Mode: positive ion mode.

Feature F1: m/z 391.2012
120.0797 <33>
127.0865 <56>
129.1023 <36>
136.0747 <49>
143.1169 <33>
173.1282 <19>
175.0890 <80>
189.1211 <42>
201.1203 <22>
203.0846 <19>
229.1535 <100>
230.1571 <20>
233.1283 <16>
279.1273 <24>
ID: Small ions: 173.1282 C8H17N2O2+, 129.1023 C6H13N2O+, 127.0865 C6H11N2O+. Formula: undetermined. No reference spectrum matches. It comes off at 3.2 min.

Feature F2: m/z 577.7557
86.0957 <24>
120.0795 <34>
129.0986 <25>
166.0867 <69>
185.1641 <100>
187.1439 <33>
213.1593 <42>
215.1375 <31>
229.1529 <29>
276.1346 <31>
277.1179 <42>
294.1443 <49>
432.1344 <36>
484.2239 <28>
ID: Small ions: 86.0957 C5H12N+. Formula: undetermined. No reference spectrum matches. It comes off at 3.3 min.

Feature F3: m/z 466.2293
84.0791 <24>
110.0720 <62>
120.0805 <100> "C8H10N+"
129.0657 <20> "C5H9N2O2+"
136.0759 <43> "C8H10NO+"
156.0778 <21>
174.0880 <24>
197.1284 <26> "C10H17N2O2+"
207.1127 <46> "C11H15N2O2+"
215.1386 <33> "C10H19N2O3+"
227.0991 <22>
244.1639 <20> "C11H22N3O3+"
253.1680 <27>
454.2379 <22>
ID: Tentative composition C21H32N5O7+. A better scan would help confirm this. Confidence 0.60. It comes off at 3.1 min.

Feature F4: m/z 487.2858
86.0966 <44> "C5H12N+"
115.0485 <34>
120.0800 <43> "C8H10N+"
132.0774 <98>
181.0635 <38> "C13H9O+"
197.1284 <37> "C10H17N2O2+"
201.1229 <88> "C9H17N2O3+"
209.0571 <47>
215.1389 <43> "C10H19N2O3+"
226.0824 <68>
235.1052 <35> "C10H13N5O2+•"
242.1498 <39> "C11H20N3O3+"
243.1074 <100> "C9H15N4O4+"
244.0960 <39> "C14H14NO3+"
ID: Tentative composition C21H39N6O7+. Confidence 0.69. It comes off at 3.4 min.

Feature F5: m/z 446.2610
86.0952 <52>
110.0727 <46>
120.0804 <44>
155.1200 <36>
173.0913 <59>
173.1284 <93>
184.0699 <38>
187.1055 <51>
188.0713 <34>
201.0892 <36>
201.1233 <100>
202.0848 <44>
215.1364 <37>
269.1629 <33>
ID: Small ions: 173.1284 C8H17N2O2+, 173.0913 C7H13N2O3+, 120.0804 C8H10N+. Formula: undetermined. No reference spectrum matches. It comes off at 3.3 min.

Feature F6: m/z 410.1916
84.0816 <15>
91.0523 <12>
102.0539 <25> "C4H8NO2+"
110.0700 <37> "C5H8N3+"
120.0802 <37> "C8H10N+"
123.0455 <15>
129.1012 <40> "C6H13N2O+"
136.0760 <61> "C8H10NO+"
156.1018 <35> "C8H14NO2+"
166.0851 <12> "C9H12NO2+"
197.1311 <14> "C15H17+"
201.1219 <100> "C9H17N2O3+"
240.1299 <17>
251.1026 <23> "C12H15N2O4+"
ID: [M+H]+ of C19H27N3O7; a weak lead is Leu-Asp-Tyr, CC(C)CC(N)C(=O)NC(CC(=O)O)C(=O)NC(Cc1ccc(O)cc1)C(=O)O or something close to it. Likely class: Polypeptides. Confidence 0.51. It comes off at 3.2 min.

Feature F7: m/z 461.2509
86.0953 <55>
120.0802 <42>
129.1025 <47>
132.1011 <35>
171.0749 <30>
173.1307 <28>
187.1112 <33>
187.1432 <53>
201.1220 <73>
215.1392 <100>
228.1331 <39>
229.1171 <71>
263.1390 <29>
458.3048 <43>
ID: Small ions: 132.1011 C6H14NO2+, 120.0802 C8H10N+. Formula: undetermined. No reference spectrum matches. It comes off at 3.2 min.

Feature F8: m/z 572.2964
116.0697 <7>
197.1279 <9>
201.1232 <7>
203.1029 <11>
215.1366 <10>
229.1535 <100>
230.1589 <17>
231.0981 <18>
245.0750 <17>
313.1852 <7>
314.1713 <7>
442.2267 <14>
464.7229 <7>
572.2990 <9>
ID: Small ions: 116.0697 C5H10NO2+. Formula: undetermined. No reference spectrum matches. It comes off at 3.2 min.

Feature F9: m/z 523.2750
86.0965 <28> "C5H12N+"
120.0798 <59> "C8H10N+"
129.1022 <21> "C6H13N2O+"
136.0761 <66> "C8H10NO+"
182.0801 <65> "C9H12NO3+"
185.1296 <20>
185.1645 <90> "C10H21N2O+"
203.1019 <58> "C8H15N2O4+"
213.1595 <33> "C11H21N2O2+"
215.1372 <28>
243.1349 <31> "C14H17N3O+•"
247.1085 <56>
279.1340 <32> "C14H19N2O4+"
293.1111 <100>
ID: C25H39N4O8+; most likely C25H38N4O8 as [M+H]+. No structure assigned. Likely class: Polypeptides. Confidence 0.96. It comes off at 3.4 min.

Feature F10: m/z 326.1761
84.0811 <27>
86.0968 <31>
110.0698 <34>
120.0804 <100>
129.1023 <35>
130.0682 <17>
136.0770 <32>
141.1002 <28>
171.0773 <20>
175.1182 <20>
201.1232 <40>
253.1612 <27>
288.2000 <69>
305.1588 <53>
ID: Small ions: 129.1023 C6H13N2O+, 120.0804 C8H10N+, 84.0811 C5H10N+. Formula: undetermined. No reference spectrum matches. It comes off at 3.4 min.

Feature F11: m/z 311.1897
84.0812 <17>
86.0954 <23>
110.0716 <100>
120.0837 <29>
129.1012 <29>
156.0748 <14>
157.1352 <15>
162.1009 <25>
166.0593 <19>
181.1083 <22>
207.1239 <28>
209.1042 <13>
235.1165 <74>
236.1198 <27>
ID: Formula: undetermined. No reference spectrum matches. It comes off at 3.1 min.

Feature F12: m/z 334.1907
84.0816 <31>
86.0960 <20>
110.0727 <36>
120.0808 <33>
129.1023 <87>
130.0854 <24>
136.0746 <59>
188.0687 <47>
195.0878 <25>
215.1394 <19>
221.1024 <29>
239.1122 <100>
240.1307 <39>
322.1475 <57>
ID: Small ions: 130.0854 C6H12NO2+, 129.1023 C6H13N2O+, 120.0808 C8H10N+, 86.0960 C5H12N+. Formula: undetermined. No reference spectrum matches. It comes off at 3.1 min.

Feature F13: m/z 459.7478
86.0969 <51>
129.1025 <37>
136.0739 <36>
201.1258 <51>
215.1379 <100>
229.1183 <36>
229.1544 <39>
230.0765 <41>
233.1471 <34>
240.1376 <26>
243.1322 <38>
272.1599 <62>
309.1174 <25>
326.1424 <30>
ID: Formula: undetermined. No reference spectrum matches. It comes off at 3.1 min.

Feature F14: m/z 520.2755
86.0962 <31> "C5H12N+"
110.0709 <29> "C5H8N3+"
120.0812 <100> "C8H10N+"
129.1045 <52>
136.0756 <64> "C8H10NO+"
143.1186 <39>
157.1331 <36> "C8H17N2O+"
175.0900 <28>
182.0786 <33>
185.1284 <33> "C9H17N2O2+"
201.1245 <40> "C12H15N3+•"
203.0813 <30> "C11H11N2O2+"
203.1011 <62> "C8H15N2O4+"
246.1364 <36> "C14H18N2O2+•"
ID: Tentative composition C25H38N5O7+. A better scan would help confirm this. Confidence 0.68. It comes off at 3.4 min.

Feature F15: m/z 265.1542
95.0646 <7>
103.0540 <32> "C8H7+"
104.0574 <7>
105.0752 <9>
110.0704 <25>
115.0584 <12>
120.0810 <100> "C8H10N+"
121.0787 <13>
128.0708 <7> "C6H10NO2+"
130.0676 <8>
130.0802 <9>
131.0688 <7> "C6H11O3+"
141.1046 <10>
146.0582 <11>
ID: C14H21N2O3+; most likely C14H20N2O3 as [M+H]+. No structure assigned. Likely class: Carboxylic acids and derivatives. Confidence 0.83. It comes off at 3.1 min.

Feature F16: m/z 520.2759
120.0801 <61> "C8H10N+"
127.0873 <16>
129.1024 <18> "C6H13N2O+"
136.0749 <37> "C8H10NO+"
143.1177 <44> "C7H15N2O+"
171.1143 <26>
182.0809 <19> "C9H12NO3+"
185.1653 <45>
201.1222 <20> "C9H17N2O3+"
203.1016 <100> "C8H15N2O4+"
215.1378 <20> "C10H19N2O3+"
247.1056 <32> "C11H13N5O2+•"
279.1337 <34> "C14H19N2O4+"
293.1107 <42> "C12H15N5O4+•"
ID: Tentative composition C25H38N5O7+. A better scan would help confirm this. Confidence 0.68. It comes off at 3.4 min.

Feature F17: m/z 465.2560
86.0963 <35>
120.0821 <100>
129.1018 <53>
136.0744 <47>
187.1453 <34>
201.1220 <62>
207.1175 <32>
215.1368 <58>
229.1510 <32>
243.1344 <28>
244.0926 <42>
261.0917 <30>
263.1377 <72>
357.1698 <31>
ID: Small ions: 129.1018 C6H13N2O+, 86.0963 C5H12N+. Formula: undetermined. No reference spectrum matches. It comes off at 3.3 min.

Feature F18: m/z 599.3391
129.1025 <20> "C6H13N2O+"
155.0818 <36> "C7H11N2O2+"
183.1500 <15>
203.1382 <18> "C9H19N2O3+"
211.1443 <17> "C11H19N2O2+"
215.1389 <24> "C10H19N2O3+"
256.1282 <20> "C11H18N3O4+"
268.1613 <14> "C8H22N5O5+"
284.1227 <100> "C12H18N3O5+"
299.1696 <23>
369.2121 <24> "C17H29N4O5+"
397.2057 <80> "C18H29N4O6+"
486.2513 <58>
599.3367 <58> "precursor"
ID: C27H47N6O9+; most likely C27H46N6O9 as [M+H]+. No structure assigned. Confidence 0.79. It comes off at 3.2 min.

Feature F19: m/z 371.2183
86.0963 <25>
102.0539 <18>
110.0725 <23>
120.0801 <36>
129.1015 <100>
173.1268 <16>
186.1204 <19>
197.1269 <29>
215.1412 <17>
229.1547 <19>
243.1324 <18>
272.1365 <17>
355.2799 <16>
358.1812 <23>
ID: Small ions: 129.1015 C6H13N2O+, 120.0801 C8H10N+, 86.0963 C5H12N+. Formula: undetermined. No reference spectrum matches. It comes off at 3.1 min.

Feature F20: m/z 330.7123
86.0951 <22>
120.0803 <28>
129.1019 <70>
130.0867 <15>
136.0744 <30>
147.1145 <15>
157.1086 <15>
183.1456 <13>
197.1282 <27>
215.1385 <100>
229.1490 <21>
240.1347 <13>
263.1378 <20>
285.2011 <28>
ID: Small ions: 129.1019 C6H13N2O+, 120.0803 C8H10N+. Formula: undetermined. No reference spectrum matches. It comes off at 3.2 min.

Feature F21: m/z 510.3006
110.0697 <49>
120.0799 <35> "C8H10N+"
129.1003 <25>
136.0749 <50> "C8H10NO+"
172.1141 <25>
197.1273 <24> "C10H17N2O2+"
201.1244 <24> "C12H15N3+•"
215.1376 <33> "C10H19N2O3+"
217.1346 <42>
223.1544 <78> "C11H19N4O+"
230.0755 <33> "C8H12N3O5+"
243.1335 <40>
251.1474 <100> "C11H23O6+"
510.2998 <86> "precursor"
ID: C23H40N7O6+; most likely C23H39N7O6 as [M+H]+. No structure assigned. A better scan would help confirm this. Confidence 0.81. It comes off at 3.3 min.

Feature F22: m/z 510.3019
110.0712 <73> "C5H8N3+"
136.0727 <11>
178.1328 <24> "C10H16N3+"
197.1268 <14>
201.1230 <13> "C9H17N2O3+"
206.1275 <11> "C11H16N3O+"
223.1544 <100> "C11H19N4O+"
224.1559 <15>
242.1469 <25> "C9H18N6O2+•"
243.1342 <11> "C12H15N6+"
251.1492 <56> "C12H19N4O2+"
252.1494 <12> "C16H18N3+"
361.1982 <27>
510.3044 <14> "precursor"
ID: C23H40N7O6+; most likely C23H39N7O6 as [M+H]+. No structure assigned. Confidence 0.87. It comes off at 3.3 min.

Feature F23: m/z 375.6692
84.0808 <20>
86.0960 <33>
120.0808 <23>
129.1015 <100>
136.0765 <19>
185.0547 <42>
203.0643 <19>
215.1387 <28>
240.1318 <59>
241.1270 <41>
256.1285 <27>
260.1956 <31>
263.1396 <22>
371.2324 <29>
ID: Small ions: 129.1015 C6H13N2O+, 120.0808 C8H10N+, 86.0960 C5H12N+, 84.0808 C5H10N+. Formula: undetermined. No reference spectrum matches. It comes off at 3.1 min.

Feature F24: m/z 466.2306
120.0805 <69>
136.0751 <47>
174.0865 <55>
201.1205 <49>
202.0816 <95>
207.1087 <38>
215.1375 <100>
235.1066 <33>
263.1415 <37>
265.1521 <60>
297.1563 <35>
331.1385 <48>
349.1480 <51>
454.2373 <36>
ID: Small ions: 174.0865 C6H12N3O3+, 136.0751 C8H10NO+, 120.0805 C8H10N+. Formula: undetermined. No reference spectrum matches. It comes off at 3.1 min.

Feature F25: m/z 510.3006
110.0711 <100> "C5H8N3+"
116.0711 <16> "C5H10NO2+"
120.0810 <26> "C8H10N+"
129.1044 <14>
136.0744 <13> "C8H10NO+"
178.1339 <32> "C10H16N3+"
201.1199 <14>
212.1015 <11> "C9H14N3O3+"
223.1552 <99> "C11H19N4O+"
242.1475 <16> "C9H18N6O2+•"
251.1509 <52> "C14H21NO3+•"
344.1703 <14>
361.1992 <21>
510.3000 <14> "precursor"
ID: C23H40N7O6+; most likely C23H39N7O6 as [M+H]+. No structure assigned. Confidence 0.86. It comes off at 3.2 min.

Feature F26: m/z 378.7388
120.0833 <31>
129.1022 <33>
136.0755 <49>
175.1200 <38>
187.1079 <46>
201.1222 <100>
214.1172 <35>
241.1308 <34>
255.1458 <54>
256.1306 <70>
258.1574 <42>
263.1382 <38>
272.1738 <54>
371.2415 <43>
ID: Small ions: 136.0755 C8H10NO+, 129.1022 C6H13N2O+. Formula: undetermined. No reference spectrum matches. It comes off at 3.1 min.

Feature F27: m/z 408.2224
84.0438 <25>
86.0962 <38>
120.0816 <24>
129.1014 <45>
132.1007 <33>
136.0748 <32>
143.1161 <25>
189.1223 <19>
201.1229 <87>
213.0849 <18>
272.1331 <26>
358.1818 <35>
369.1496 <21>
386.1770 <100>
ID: Small ions: 136.0748 C8H10NO+, 129.1014 C6H13N2O+, 86.0962 C5H12N+, 84.0438 C4H6NO+. Formula: undetermined. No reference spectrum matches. It comes off at 3.1 min.

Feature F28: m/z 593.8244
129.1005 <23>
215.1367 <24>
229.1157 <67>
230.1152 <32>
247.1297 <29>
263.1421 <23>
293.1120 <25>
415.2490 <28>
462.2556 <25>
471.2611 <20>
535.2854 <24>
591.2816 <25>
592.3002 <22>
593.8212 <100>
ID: Formula: undetermined. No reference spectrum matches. It comes off at 3.2 min.

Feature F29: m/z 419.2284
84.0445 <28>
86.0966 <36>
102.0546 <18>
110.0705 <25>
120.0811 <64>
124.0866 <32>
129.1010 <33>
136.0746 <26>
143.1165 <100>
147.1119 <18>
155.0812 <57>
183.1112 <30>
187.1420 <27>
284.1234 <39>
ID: Small ions: 155.0812 C7H11N2O2+, 147.1119 C6H15N2O2+, 124.0866 C6H10N3+, 110.0705 C5H8N3+, 102.0546 C4H8NO2+, 86.0966 C5H12N+, 84.0445 C4H6NO+. Formula: undetermined. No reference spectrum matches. It comes off at 3.3 min.

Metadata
Sample origin: Homo sapiens
MS platform: maXis
Material: sputum
Method: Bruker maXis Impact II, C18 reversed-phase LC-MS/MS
Clinical group: cystic fibrosis
Extract: ethyl acetate and methanol
Dataset: Longitudinal CF Sputum Samples
